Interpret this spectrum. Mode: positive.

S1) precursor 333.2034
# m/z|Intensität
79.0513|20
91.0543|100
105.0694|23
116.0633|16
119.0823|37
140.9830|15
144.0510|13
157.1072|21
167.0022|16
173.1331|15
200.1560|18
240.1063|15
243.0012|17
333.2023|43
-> Best ion formula, uncertain: C18H30NaO4+. Another ion of the same compound would help confirm this. Estimated probability 0.89. tR 233 s.
Peaks:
  333.2023 precursor
  200.1560 C15H20+•
  173.1331 C13H17+
  105.0694 C8H9+
  91.0543 C7H7+

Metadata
Mass spectrometer: maXis
This injection: run type: pooled QC
Project: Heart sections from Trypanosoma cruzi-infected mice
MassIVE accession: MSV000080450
